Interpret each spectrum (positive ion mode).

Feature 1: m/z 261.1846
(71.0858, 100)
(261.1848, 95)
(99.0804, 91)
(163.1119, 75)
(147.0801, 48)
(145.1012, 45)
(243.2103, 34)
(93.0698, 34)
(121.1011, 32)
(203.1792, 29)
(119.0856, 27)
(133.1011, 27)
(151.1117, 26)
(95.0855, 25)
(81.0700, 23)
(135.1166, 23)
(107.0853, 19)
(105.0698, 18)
Tentatively the lipid FA 17:4;O (C17H26O3, [M+H-H2O]+). (p = 0.66). It comes off at 416 s.
Annotated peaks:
261.1848 = C17H25O2+ (precursor)
203.1792 = C15H23+ (C2H2O2 lost)
163.1119 = C11H15O+ (C6H10O lost)
151.1117 = C10H15O+
147.0801 = C10H11O+
145.1012 = C11H13+
135.1166 = C10H15+
133.1011 = C10H13+
121.1011 = C9H13+
119.0856 = C9H11+
107.0853 = C8H11+
105.0698 = C8H9+
99.0804 = C6H11O+
95.0855 = C7H11+
93.0698 = C7H9+
81.0700 = C6H9+
71.0858 = C5H11+

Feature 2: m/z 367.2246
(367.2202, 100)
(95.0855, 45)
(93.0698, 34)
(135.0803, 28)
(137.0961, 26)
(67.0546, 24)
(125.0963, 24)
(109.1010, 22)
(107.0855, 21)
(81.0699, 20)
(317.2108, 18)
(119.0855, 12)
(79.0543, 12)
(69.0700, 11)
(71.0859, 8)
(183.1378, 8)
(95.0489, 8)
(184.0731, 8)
Candidate ion formulas, none certain: C22H32NaO3+ 0.21. Fragments with one fitting formula: 137.0961 C9H13O+, 135.0803 C9H11O+, 125.0963 C8H13O+, 119.0855 C9H11+, 109.1010 C8H13+, 107.0855 C8H11+, 95.0855 C7H11+, 95.0489 C6H7O+, 93.0698 C7H9+, 81.0699 C6H9+, 79.0543 C6H7+, 71.0859 C5H11+, 69.0700 C5H9+, 67.0546 C5H7+. It comes off at 417 s.

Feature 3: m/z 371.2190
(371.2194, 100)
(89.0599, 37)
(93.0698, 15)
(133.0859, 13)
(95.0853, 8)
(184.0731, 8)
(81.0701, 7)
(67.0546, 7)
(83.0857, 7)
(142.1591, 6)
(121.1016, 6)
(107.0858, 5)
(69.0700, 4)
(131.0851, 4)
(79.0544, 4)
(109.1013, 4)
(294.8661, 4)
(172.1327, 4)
Ion formula probably C21H32NaO4+. (p = 0.65). It comes off at 418 s.
Annotated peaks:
371.2194 = C21H32NaO4+ (precursor)
184.0731 = C9H12O4+•
131.0851 = C10H11+
121.1016 = C9H13+
109.1013 = C8H13+
107.0858 = C8H11+
95.0853 = C7H11+
93.0698 = C7H9+
83.0857 = C6H11+
81.0701 = C6H9+
79.0544 = C6H7+
69.0700 = C5H9+
67.0546 = C5H7+

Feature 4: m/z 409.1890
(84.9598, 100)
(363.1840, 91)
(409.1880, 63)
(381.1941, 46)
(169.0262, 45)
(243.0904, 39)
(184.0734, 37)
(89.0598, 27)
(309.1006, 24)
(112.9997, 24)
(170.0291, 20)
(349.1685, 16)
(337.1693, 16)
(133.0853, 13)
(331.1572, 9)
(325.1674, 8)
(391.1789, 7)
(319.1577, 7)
Neutral losses: CO to 381.1941, CH2O2 to 363.1840, C2H4O2 to 349.1685. Fragments with one fitting formula: 89.0598 C4H9O2+. It comes off at 421 s.

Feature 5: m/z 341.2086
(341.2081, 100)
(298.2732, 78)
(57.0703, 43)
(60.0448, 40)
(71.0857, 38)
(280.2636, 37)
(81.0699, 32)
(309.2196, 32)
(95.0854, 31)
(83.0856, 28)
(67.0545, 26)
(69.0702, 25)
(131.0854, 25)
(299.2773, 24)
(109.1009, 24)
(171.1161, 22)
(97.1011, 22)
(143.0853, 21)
Fragments with one fitting formula: 171.1161 C13H15+, 143.0853 C11H11+, 131.0854 C10H11+, 109.1009 C8H13+, 97.1011 C7H13+, 95.0854 C7H11+, 83.0856 C6H11+, 81.0699 C6H9+, 71.0857 C5H11+, 69.0702 C5H9+, 67.0545 C5H7+, 60.0448 C2H6NO+, 57.0703 C4H9+. It comes off at 436 s.

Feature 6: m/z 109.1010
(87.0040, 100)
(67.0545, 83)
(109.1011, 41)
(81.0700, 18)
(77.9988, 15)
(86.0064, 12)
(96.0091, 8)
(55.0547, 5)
Composition C8H13+; not identified further. A better scan would help confirm this. It comes off at 439 s.

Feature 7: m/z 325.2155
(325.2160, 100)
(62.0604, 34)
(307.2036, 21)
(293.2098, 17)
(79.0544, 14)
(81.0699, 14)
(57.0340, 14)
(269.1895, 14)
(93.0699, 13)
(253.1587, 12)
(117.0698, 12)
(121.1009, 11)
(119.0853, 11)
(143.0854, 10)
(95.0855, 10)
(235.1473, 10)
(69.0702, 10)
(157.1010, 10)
Ion formula probably C22H29O2+. (p = 0.75). It comes off at 447 s.
Annotated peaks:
325.2160 = C22H29O2+ (precursor)
269.1895 = C19H25O+ (C3H4O lost)
253.1587 = C18H21O+ (C4H8O lost)
235.1473 = C18H19+ (C4H10O2 lost)
157.1010 = C12H13+
143.0854 = C11H11+
121.1009 = C9H13+
119.0853 = C9H11+
117.0698 = C9H9+
95.0855 = C7H11+
93.0699 = C7H9+
81.0699 = C6H9+
79.0544 = C6H7+
69.0702 = C5H9+
57.0340 = C3H5O+

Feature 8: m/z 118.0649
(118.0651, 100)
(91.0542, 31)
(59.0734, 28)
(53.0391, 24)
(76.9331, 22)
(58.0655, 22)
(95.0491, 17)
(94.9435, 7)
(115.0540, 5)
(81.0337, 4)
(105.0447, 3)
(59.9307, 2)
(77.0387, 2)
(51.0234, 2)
Composition C8H8N+; not identified further. It comes off at 451 s.

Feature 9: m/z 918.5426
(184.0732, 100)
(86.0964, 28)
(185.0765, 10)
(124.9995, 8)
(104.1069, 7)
Fragments with one fitting formula: 104.1069 C5H14NO+, 86.0964 C5H12N+. It comes off at 456 s.

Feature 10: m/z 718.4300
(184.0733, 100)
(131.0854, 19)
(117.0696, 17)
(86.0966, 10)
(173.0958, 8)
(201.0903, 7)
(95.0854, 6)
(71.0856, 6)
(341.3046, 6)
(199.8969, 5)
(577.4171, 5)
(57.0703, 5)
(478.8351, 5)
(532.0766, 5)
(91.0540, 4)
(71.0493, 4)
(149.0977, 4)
Ion formula probably C36H65NO11P+. It comes off at 456 s.
Annotated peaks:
341.3046 = C21H41O3+
201.0903 = C13H13O2+
184.0733 = C5H15NO4P+
173.0958 = C12H13O+
131.0854 = C10H11+
117.0696 = C9H9+
95.0854 = C7H11+
91.0540 = C7H7+
86.0966 = C5H12N+
71.0856 = C5H11+
71.0493 = C4H7O+
57.0703 = C4H9+

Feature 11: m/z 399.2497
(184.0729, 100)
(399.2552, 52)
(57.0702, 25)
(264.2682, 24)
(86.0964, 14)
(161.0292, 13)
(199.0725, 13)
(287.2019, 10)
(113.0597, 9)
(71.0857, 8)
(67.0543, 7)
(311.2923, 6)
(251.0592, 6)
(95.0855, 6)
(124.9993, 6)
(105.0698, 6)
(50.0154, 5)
Fragments with one fitting formula: 113.0597 C6H9O2+, 105.0698 C8H9+, 95.0855 C7H11+, 86.0964 C5H12N+, 71.0857 C5H11+, 67.0543 C5H7+, 57.0702 C4H9+. It comes off at 458 s.

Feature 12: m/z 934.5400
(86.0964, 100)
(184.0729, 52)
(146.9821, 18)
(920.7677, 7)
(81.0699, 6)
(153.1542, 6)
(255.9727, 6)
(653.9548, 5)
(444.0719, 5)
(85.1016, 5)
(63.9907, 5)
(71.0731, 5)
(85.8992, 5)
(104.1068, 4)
Fragments with one fitting formula: 86.0964 C5H12N+, 85.1016 C6H13+, 81.0699 C6H9+. It comes off at 462 s.

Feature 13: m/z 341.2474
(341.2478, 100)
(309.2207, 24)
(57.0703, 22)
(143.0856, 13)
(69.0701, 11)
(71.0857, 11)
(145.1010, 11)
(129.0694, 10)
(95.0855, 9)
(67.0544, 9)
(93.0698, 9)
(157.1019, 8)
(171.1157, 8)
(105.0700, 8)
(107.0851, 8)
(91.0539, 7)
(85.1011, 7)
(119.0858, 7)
Ion formula probably C23H33O2+. (p = 0.73). It comes off at 465 s.
Annotated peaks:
341.2478 = C23H33O2+ (precursor)
309.2207 = C22H29O+ (CH4O lost)
171.1157 = C13H15+
157.1019 = C12H13+
145.1010 = C11H13+
143.0856 = C11H11+
129.0694 = C10H9+
119.0858 = C9H11+
107.0851 = C8H11+
105.0700 = C8H9+
95.0855 = C7H11+
93.0698 = C7H9+
91.0539 = C7H7+
85.1011 = C6H13+
71.0857 = C5H11+
69.0701 = C5H9+
67.0544 = C5H7+
57.0703 = C4H9+

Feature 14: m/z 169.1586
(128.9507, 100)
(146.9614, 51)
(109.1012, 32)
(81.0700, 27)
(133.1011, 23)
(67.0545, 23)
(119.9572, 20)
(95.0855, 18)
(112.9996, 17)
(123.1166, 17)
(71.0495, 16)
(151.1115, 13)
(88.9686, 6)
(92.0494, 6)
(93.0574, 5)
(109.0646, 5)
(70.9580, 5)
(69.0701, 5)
C11H21O+; most likely C11H20O as [M+H]+. No structure assigned. Much of the strong signal is not assigned to this ion. It comes off at 472 s.

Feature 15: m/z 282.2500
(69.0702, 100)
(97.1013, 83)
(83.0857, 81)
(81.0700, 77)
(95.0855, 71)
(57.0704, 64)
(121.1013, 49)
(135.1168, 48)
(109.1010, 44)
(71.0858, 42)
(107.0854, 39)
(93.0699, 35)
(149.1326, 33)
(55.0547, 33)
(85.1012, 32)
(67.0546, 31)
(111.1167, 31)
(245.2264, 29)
Fragments with one fitting formula: 85.1012 C6H13+, 81.0700 C6H9+, 71.0858 C5H11+, 69.0702 C5H9+, 67.0546 C5H7+, 57.0704 C4H9+, 55.0547 C4H7+. It comes off at 474 s.

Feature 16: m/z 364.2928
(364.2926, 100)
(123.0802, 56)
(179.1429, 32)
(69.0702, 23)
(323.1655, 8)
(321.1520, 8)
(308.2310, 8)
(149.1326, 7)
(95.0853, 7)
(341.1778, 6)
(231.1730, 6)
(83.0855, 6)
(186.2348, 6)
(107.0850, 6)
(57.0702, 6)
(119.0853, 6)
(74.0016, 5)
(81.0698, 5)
Ion formula probably C23H39O3+. The selected precursor is its M+1 isotope peak. (p = 0.60). It comes off at 482 s.

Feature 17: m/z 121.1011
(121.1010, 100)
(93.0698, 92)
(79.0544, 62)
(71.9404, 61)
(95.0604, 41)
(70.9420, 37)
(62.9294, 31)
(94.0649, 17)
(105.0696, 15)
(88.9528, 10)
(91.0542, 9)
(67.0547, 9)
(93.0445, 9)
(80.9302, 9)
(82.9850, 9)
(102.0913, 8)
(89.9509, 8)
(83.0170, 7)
Composition C9H13+; not identified further. It comes off at 488 s.

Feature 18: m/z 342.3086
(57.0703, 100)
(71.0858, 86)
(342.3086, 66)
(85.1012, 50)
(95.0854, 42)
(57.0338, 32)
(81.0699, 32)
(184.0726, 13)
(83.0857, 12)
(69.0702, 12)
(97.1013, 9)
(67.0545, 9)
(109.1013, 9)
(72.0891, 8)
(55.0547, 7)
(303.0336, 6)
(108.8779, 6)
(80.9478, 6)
Fragments with one fitting formula: 109.1013 C8H13+, 97.1013 C7H13+, 95.0854 C7H11+, 85.1012 C6H13+, 83.0857 C6H11+, 81.0699 C6H9+, 71.0858 C5H11+, 69.0702 C5H9+, 67.0545 C5H7+, 57.0703 C4H9+, 57.0338 C3H5O+, 55.0547 C4H7+. It comes off at 507 s.

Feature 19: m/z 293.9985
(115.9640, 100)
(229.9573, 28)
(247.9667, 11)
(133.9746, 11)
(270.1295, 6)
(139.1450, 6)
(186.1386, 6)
Reads as inorganic or metal-containing ion. (p = 0.80). It comes off at 581 s.

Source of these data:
Species: Mus musculus
MS platform: Q Exactive
Preparation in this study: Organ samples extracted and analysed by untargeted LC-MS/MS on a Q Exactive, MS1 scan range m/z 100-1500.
Sex: female
Material: heart
Project: ABX 3D Mouse Plates 22-28
Keywords: 3DMouse
